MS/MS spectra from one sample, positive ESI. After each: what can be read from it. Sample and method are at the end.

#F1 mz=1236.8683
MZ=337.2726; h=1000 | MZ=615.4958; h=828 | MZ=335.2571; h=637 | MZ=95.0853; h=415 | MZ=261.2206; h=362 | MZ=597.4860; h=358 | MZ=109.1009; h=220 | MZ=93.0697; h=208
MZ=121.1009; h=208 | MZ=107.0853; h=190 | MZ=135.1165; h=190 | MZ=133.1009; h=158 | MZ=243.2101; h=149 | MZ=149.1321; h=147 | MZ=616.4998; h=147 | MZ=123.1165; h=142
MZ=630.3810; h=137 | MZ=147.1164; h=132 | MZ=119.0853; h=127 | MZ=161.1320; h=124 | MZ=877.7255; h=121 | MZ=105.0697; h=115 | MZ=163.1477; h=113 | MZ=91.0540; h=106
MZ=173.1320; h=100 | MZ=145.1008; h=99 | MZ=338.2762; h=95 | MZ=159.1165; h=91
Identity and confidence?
Small ions: 173.1320 C13H17+, 163.1477 C12H19+, 161.1320 C12H17+, 159.1165 C12H15+, 149.1321 C11H17+, 147.1164 C11H15+, 145.1008 C11H13+, 135.1165 C10H15+, 133.1009 C10H13+, 123.1165 C9H15+, 121.1009 C9H13+, 119.0853 C9H11+, 109.1009 C8H13+, 107.0853 C8H11+, 105.0697 C8H9+, 95.0853 C7H11+, 93.0697 C7H9+, 91.0540 C7H7+. Formula: undetermined. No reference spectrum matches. Observed at 9.6 min.

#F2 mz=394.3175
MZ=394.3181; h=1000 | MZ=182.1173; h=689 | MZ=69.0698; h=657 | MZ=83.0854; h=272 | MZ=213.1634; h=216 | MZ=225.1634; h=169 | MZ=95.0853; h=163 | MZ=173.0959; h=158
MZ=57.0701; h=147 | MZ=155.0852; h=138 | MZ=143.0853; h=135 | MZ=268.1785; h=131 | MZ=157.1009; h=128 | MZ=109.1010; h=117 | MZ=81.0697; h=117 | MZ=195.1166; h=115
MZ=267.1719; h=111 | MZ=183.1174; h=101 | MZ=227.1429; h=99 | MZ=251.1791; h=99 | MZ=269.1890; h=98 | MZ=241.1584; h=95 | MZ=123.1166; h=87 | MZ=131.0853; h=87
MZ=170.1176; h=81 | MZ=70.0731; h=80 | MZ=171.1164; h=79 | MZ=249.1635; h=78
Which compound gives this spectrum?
Small ions: 171.1164 C13H15+, 170.1176 C9H16NO2+, 157.1009 C12H13+, 155.0852 C12H11+, 143.0853 C11H11+, 131.0853 C10H11+, 123.1166 C9H15+, 109.1010 C8H13+, 95.0853 C7H11+, 83.0854 C6H11+, 81.0697 C6H9+, 69.0698 C5H9+, 57.0701 C4H9+. Formula: undetermined. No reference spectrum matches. Observed at 9.6 min.

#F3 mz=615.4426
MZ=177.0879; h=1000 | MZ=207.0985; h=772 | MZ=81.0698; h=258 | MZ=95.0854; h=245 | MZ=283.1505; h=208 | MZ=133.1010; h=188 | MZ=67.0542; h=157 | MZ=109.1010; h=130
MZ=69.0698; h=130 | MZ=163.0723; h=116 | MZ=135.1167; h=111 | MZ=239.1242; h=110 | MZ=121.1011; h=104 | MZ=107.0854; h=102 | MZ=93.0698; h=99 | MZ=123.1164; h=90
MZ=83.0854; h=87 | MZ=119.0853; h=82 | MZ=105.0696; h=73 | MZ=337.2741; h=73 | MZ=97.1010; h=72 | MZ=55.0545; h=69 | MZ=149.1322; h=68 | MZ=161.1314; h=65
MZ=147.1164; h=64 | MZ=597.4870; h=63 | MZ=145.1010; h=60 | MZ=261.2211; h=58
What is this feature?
Small ions: 149.1322 C11H17+, 147.1164 C11H15+, 145.1010 C11H13+, 135.1167 C10H15+, 133.1010 C10H13+, 123.1164 C9H15+, 121.1011 C9H13+, 119.0853 C9H11+, 109.1010 C8H13+, 107.0854 C8H11+, 105.0696 C8H9+, 97.1010 C7H13+, 95.0854 C7H11+, 93.0698 C7H9+, 83.0854 C6H11+, 81.0698 C6H9+, 69.0698 C5H9+, 67.0542 C5H7+, 55.0545 C4H7+. Formula: undetermined. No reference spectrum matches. Observed at 9.7 min.

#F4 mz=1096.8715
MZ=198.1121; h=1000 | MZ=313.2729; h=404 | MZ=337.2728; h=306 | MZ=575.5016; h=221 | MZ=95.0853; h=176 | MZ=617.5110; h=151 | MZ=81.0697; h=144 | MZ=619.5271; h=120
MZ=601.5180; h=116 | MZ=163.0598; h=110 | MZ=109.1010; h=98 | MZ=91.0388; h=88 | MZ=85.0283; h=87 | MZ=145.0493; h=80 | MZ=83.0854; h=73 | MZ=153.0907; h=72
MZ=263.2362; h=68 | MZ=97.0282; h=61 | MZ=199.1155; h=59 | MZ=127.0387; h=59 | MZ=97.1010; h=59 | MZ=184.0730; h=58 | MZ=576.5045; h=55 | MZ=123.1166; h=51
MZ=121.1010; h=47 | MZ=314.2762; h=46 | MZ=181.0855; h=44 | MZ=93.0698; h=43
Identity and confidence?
Small ions: 163.0598 C6H11O5+, 145.0493 C6H9O4+, 127.0387 C6H7O3+, 123.1166 C9H15+, 109.1010 C8H13+, 97.1010 C7H13+, 97.0282 C5H5O2+, 95.0853 C7H11+, 91.0388 C3H7O3+, 85.0283 C4H5O2+, 83.0854 C6H11+, 81.0697 C6H9+. Formula: undetermined. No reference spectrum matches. Observed at 9.7 min.

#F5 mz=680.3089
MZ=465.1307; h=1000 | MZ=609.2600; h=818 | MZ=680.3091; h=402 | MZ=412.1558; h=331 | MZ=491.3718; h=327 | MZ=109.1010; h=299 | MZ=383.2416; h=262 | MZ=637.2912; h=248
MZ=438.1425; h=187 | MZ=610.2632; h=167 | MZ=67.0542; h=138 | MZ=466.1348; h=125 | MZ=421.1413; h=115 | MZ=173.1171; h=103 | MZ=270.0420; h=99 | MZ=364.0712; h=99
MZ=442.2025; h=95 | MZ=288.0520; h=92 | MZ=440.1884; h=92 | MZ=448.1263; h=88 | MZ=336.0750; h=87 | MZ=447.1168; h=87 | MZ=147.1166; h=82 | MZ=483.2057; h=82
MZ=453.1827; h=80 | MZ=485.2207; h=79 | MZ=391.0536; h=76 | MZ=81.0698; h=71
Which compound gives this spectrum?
Small ions: 173.1171 C9H17O3+, 147.1166 C11H15+, 109.1010 C8H13+, 81.0698 C6H9+, 67.0542 C5H7+. Formula: undetermined. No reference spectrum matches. Observed at 9.7 min.

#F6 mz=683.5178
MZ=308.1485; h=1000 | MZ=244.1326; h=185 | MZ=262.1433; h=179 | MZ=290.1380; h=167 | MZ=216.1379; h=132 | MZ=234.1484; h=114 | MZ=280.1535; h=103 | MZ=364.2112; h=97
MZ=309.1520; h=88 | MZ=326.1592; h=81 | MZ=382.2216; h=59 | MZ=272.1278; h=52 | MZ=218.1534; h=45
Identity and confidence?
Tentative composition C38H71N2O8+. Confidence 0.58. Observed at 9.7 min.
Peak formulas, by exact mass: 216.1379 C14H18NO+; 218.1534 C14H20NO+; 234.1484 C14H20NO2+; 244.1326 C15H18NO2+; 262.1433 C15H20NO3+; 272.1278 C16H18NO3+; 280.1535 C15H22NO4+; 290.1380 C16H20NO4+; 308.1485 C16H22NO5+; 326.1592 C16H24NO6+; 364.2112 C20H30NO5+; 382.2216 C20H32NO6+

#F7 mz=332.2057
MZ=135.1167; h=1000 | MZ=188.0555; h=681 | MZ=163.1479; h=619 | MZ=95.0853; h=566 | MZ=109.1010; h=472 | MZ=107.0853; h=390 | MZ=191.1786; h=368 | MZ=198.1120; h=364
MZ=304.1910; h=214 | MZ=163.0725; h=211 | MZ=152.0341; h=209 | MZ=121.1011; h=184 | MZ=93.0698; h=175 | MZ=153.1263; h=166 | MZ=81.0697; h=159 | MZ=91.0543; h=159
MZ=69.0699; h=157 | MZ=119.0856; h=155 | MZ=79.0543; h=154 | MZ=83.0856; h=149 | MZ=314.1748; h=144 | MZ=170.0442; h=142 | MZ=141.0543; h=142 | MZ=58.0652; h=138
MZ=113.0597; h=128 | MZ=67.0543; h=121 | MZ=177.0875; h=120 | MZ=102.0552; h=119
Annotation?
Tentative composition C16H30NO6+. A better scan would help confirm this. Confidence 0.66. Observed at 9.7 min.
Peak formulas, by exact mass: 58.0652 C3H8N+; 67.0543 C5H7+; 69.0699 C5H9+; 79.0543 C6H7+; 81.0697 C6H9+; 83.0856 C6H11+; 91.0543 C7H7+; 93.0698 C7H9+; 95.0853 C7H11+; 102.0552 C4H8NO2+; 107.0853 C8H11+; 109.1010 C8H13+; 113.0597 C6H9O2+; 119.0856 C9H11+; 121.1011 C9H13+; 135.1167 C10H15+; 141.0543 C7H9O3+; 152.0341 C7H6NO3+; 153.1263 C10H17O+; 163.1479 C12H19+; 170.0442 C7H8NO4+; 188.0555 C7H10NO5+; 191.1786 C14H23+; 198.1120 C10H16NO3+

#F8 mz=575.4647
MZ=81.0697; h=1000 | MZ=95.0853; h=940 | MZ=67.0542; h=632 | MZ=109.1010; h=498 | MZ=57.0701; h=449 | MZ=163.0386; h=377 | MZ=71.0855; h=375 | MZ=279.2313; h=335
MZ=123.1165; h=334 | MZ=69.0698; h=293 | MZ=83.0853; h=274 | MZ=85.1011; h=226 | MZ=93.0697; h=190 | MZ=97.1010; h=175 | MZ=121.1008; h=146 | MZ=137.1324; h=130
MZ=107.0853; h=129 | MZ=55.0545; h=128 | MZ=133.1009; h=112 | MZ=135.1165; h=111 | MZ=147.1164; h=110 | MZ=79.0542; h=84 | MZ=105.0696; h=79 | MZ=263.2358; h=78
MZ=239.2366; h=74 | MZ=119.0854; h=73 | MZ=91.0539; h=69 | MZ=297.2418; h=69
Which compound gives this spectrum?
Tentative composition C36H63O5+. A better scan would help confirm this. Confidence 0.71. Observed at 9.7 min.
Peak formulas, by exact mass: 55.0545 C4H7+; 57.0701 C4H9+; 67.0542 C5H7+; 69.0698 C5H9+; 71.0855 C5H11+; 79.0542 C6H7+; 81.0697 C6H9+; 83.0853 C6H11+; 85.1011 C6H13+; 91.0539 C7H7+; 93.0697 C7H9+; 95.0853 C7H11+; 97.1010 C7H13+; 105.0696 C8H9+; 107.0853 C8H11+; 109.1010 C8H13+; 119.0854 C9H11+; 121.1008 C9H13+; 123.1165 C9H15+; 133.1009 C10H13+; 135.1165 C10H15+; 137.1324 C10H17+; 147.1164 C11H15+; 163.0386 C9H7O3+; 239.2366 C16H31O+; 263.2358 C18H31O+; 279.2313 C18H31O2+; 297.2418 C18H33O3+

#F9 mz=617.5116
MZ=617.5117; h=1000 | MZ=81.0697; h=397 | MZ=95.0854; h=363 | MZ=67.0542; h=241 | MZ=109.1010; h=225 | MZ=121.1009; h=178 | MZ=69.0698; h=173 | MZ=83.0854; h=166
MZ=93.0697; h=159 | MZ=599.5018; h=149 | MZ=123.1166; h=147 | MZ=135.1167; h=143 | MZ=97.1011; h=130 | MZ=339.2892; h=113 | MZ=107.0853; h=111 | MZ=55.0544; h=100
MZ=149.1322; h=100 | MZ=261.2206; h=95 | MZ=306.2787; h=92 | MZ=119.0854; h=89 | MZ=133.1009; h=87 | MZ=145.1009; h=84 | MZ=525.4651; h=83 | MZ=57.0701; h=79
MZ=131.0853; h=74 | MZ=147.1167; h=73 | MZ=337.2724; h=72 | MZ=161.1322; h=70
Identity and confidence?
Tentative composition C39H69O5+. Confidence 0.70. Observed at 9.7 min.
Peak formulas, by exact mass: 55.0544 C4H7+; 57.0701 C4H9+; 67.0542 C5H7+; 69.0698 C5H9+; 81.0697 C6H9+; 83.0854 C6H11+; 93.0697 C7H9+; 95.0854 C7H11+; 97.1011 C7H13+; 107.0853 C8H11+; 109.1010 C8H13+; 119.0854 C9H11+; 121.1009 C9H13+; 123.1166 C9H15+; 131.0853 C10H11+; 133.1009 C10H13+; 135.1167 C10H15+; 145.1009 C11H13+; 147.1167 C11H15+; 149.1322 C11H17+; 161.1322 C12H17+; 261.2206 C18H29O+; 337.2724 C21H37O3+; 339.2892 C21H39O3+; 525.4651 C36H61O2+; 599.5018 C39H67O4+; 617.5117 C39H69O5+ (precursor)

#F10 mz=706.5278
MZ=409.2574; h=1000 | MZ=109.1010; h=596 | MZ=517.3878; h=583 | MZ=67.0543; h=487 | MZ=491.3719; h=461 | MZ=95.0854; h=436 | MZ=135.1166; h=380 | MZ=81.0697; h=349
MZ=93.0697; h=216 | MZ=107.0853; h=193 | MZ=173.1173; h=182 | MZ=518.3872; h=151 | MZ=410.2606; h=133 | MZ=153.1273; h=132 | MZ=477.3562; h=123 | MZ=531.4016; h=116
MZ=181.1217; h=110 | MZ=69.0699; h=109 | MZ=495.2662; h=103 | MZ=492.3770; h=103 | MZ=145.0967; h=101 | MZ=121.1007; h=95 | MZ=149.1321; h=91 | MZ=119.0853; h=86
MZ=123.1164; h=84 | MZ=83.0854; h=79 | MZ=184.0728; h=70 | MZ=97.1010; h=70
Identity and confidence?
Small ions: 173.1173 C9H17O3+, 153.1273 C10H17O+, 149.1321 C11H17+, 145.0967 C6H13N2O2+, 135.1166 C10H15+, 123.1164 C9H15+, 121.1007 C9H13+, 119.0853 C9H11+, 109.1010 C8H13+, 107.0853 C8H11+, 97.1010 C7H13+, 95.0854 C7H11+, 93.0697 C7H9+, 83.0854 C6H11+, 81.0697 C6H9+, 69.0699 C5H9+, 67.0543 C5H7+. Formula: undetermined. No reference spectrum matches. Observed at 9.7 min.

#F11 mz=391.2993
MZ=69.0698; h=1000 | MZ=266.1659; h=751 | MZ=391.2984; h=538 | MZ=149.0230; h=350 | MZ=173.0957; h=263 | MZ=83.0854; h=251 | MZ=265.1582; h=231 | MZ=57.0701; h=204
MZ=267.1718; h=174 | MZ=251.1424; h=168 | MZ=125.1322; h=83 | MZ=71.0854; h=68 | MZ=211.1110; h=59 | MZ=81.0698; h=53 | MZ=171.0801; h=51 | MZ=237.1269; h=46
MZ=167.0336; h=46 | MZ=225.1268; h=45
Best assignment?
Small ions: 125.1322 C9H17+, 83.0854 C6H11+, 81.0698 C6H9+, 71.0854 C5H11+, 69.0698 C5H9+, 57.0701 C4H9+. Formula: undetermined. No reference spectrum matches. Observed at 9.8 min.

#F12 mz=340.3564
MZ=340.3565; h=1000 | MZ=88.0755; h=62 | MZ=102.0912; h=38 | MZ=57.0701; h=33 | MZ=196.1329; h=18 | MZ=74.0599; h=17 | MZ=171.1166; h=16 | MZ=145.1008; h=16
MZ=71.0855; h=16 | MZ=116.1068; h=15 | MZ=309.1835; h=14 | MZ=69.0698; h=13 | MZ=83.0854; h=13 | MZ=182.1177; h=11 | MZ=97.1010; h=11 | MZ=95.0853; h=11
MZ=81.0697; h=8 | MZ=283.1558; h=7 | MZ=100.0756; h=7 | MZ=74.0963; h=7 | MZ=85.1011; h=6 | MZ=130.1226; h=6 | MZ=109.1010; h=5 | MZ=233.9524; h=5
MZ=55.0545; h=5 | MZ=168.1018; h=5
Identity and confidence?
Tentatively Docosanamide, CCCCCCCCCCCCCCCCCCCCCC(N)=O or a related isomer (C22H45NO, [M+H]+). Confidence 0.51. Observed at 9.8 min.
Candidates for C22H45NO [M+H]+, with the chance of each: Docosanamide, CCCCCCCCCCCCCCCCCCCCCC(N)=O, p=0.39; none of these, p=0.61
Peak formulas, by exact mass: 55.0545 C4H7+; 57.0701 C4H9+; 69.0698 C5H9+; 71.0855 C5H11+; 74.0599 C3H8NO+; 74.0963 C4H12N+; 81.0697 C6H9+; 83.0854 C6H11+; 85.1011 C6H13+; 88.0755 C4H10NO+; 95.0853 C7H11+; 97.1010 C7H13+; 100.0756 C5H10NO+; 102.0912 C5H12NO+; 109.1010 C8H13+; 116.1068 C6H14NO+; 130.1226 C7H16NO+; 340.3565 C22H46NO+ (precursor)

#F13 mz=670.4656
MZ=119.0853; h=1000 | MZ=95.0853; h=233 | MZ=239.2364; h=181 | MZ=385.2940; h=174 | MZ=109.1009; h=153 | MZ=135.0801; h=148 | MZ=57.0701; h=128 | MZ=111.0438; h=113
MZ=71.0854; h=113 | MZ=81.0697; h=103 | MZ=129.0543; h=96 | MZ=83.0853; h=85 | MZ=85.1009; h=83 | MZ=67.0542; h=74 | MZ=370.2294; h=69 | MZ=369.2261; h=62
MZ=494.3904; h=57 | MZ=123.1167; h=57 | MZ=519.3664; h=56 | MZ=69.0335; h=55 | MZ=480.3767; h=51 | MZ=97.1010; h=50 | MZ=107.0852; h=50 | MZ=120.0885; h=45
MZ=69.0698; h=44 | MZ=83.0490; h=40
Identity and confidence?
Likely formula C40H60O7 ([M+NH4]+, ion C40H64NO7+). Confidence 0.78. Observed at 9.8 min.
Peak formulas, by exact mass: 57.0701 C4H9+; 67.0542 C5H7+; 69.0335 C4H5O+; 69.0698 C5H9+; 71.0854 C5H11+; 81.0697 C6H9+; 83.0490 C5H7O+; 83.0853 C6H11+; 85.1009 C6H13+; 95.0853 C7H11+; 97.1010 C7H13+; 107.0852 C8H11+; 109.1009 C8H13+; 111.0438 C6H7O2+; 119.0853 C9H11+; 123.1167 C9H15+; 129.0543 C6H9O3+; 135.0801 C9H11O+; 239.2364 C16H31O+; 369.2261 C20H33O6+; 385.2940 C22H41O5+; 519.3664 C31H51O6+

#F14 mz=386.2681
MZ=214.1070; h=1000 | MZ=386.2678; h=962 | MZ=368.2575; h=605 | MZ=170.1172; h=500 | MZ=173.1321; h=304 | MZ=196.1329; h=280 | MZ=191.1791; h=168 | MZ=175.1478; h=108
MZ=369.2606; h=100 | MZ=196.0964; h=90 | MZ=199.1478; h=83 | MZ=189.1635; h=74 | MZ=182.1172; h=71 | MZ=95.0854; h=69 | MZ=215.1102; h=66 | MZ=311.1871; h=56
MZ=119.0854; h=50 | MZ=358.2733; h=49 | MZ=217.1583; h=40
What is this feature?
Likely formula C24H35NO3 ([M+H]+, ion C24H36NO3+). Confidence 0.92. Observed at 9.8 min.
Peak formulas, by exact mass: 95.0854 C7H11+; 119.0854 C9H11+; 170.1172 C9H16NO2+; 173.1321 C13H17+; 175.1478 C13H19+; 182.1172 C10H16NO2+; 189.1635 C14H21+; 191.1791 C14H23+; 196.0964 C10H14NO3+; 196.1329 C11H18NO2+; 199.1478 C15H19+; 217.1583 C15H21O+; 358.2733 C23H36NO2+; 368.2575 C24H34NO2+; 386.2678 C24H36NO3+ (precursor)

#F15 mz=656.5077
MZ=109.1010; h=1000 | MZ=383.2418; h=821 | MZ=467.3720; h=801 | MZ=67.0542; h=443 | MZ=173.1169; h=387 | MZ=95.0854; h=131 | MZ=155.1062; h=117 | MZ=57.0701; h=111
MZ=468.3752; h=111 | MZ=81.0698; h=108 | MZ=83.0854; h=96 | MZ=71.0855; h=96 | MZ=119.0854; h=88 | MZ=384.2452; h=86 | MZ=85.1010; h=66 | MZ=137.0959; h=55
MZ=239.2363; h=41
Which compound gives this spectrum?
Tentative composition C37H70NO8+. Observed at 9.8 min.
Peak formulas, by exact mass: 57.0701 C4H9+; 67.0542 C5H7+; 71.0855 C5H11+; 81.0698 C6H9+; 83.0854 C6H11+; 85.1010 C6H13+; 95.0854 C7H11+; 109.1010 C8H13+; 119.0854 C9H11+; 137.0959 C9H13O+; 155.1062 C9H15O2+; 173.1169 C9H17O3+; 239.2363 C16H31O+; 383.2418 C21H35O6+; 467.3720 C28H51O5+

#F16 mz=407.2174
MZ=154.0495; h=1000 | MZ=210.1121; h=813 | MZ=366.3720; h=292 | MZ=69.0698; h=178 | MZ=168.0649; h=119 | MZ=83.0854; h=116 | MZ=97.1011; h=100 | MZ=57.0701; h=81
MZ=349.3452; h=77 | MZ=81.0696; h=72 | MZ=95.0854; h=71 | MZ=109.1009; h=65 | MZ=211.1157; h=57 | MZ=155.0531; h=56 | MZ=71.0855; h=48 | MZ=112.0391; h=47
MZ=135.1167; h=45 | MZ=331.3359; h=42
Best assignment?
Tentative composition C24H32NaO4+. This ion alone may not settle the call. Much of the strong signal is not assigned to this ion. Observed at 9.8 min.

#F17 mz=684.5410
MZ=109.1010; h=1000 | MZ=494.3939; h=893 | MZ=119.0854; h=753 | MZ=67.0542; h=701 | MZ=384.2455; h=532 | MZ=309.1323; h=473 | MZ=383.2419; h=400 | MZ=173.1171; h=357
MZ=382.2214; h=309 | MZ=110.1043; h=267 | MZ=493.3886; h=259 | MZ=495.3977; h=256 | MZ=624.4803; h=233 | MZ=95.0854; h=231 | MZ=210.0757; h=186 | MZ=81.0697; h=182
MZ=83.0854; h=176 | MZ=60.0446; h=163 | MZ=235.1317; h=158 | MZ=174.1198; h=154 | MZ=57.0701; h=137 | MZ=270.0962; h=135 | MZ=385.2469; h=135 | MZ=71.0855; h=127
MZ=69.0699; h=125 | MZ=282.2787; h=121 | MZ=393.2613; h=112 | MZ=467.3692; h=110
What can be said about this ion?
Tentative composition C39H74NO8+. Confidence 0.51. Observed at 9.9 min.
Peak formulas, by exact mass: 57.0701 C4H9+; 67.0542 C5H7+; 69.0699 C5H9+; 71.0855 C5H11+; 81.0697 C6H9+; 83.0854 C6H11+; 95.0854 C7H11+; 109.1010 C8H13+; 119.0854 C9H11+; 173.1171 C9H17O3+; 210.0757 C10H12NO4+; 235.1317 C14H19O3+; 270.0962 C12H16NO6+; 282.2787 C18H36NO+; 309.1323 C16H21O6+; 383.2419 C21H35O6+; 493.3886 C30H53O5+; 494.3939 C30H54O5+•; 624.4803 C36H66NO7+

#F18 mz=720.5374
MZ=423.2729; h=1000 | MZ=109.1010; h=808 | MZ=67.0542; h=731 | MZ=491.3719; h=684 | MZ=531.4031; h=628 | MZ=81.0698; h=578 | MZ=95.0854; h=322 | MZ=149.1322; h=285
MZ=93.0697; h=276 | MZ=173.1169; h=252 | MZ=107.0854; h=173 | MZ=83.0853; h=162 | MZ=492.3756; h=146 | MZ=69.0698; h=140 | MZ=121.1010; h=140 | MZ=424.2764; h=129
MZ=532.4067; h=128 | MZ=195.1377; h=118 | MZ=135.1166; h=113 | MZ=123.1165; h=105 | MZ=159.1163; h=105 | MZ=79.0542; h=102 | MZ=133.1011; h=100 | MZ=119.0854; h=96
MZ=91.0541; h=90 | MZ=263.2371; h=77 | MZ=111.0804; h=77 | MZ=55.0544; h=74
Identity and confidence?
Likely formula C42H70O8 ([M+NH4]+, ion C42H74NO8+). Confidence 0.76. Observed at 9.9 min.
Peak formulas, by exact mass: 55.0544 C4H7+; 67.0542 C5H7+; 69.0698 C5H9+; 79.0542 C6H7+; 81.0698 C6H9+; 83.0853 C6H11+; 91.0541 C7H7+; 93.0697 C7H9+; 95.0854 C7H11+; 107.0854 C8H11+; 109.1010 C8H13+; 111.0804 C7H11O+; 119.0854 C9H11+; 121.1010 C9H13+; 123.1165 C9H15+; 133.1011 C10H13+; 135.1166 C10H15+; 149.1322 C11H17+; 159.1163 C12H15+; 173.1169 C9H17O3+; 195.1377 C12H19O2+; 263.2371 C18H31O+; 423.2729 C24H39O6+; 491.3719 C30H51O5+; 531.4031 C33H55O5+

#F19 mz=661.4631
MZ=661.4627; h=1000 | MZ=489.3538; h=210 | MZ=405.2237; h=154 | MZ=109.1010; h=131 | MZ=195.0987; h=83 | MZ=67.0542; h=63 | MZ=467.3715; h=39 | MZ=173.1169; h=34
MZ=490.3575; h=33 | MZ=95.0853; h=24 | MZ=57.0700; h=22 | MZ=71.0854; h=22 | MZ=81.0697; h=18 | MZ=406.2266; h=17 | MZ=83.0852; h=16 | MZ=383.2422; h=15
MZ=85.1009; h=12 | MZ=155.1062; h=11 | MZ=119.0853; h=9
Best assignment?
Tentative composition C37H66NaO8+. Observed at 9.9 min.
Peak formulas, by exact mass: 57.0700 C4H9+; 67.0542 C5H7+; 71.0854 C5H11+; 81.0697 C6H9+; 83.0852 C6H11+; 85.1009 C6H13+; 95.0853 C7H11+; 109.1010 C8H13+; 119.0853 C9H11+; 155.1062 C9H15O2+; 173.1169 C9H17O3+; 195.0987 C9H16NaO3+; 383.2422 C21H35O6+; 405.2237 C21H34NaO6+; 467.3715 C28H51O5+; 489.3538 C28H50NaO5+; 661.4627 C37H66NaO8+ (precursor)

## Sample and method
Organism: Alternaria
Instrument: Q Exactive
Preparation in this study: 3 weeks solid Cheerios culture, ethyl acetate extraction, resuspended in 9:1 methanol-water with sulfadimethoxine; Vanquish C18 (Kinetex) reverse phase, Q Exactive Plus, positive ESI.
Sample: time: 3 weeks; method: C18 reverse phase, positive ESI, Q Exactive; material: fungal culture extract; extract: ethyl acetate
Dataset: Chemical and Genetic Fungal Diversity
Tags: LCMS, ALTERNARIA
MassIVE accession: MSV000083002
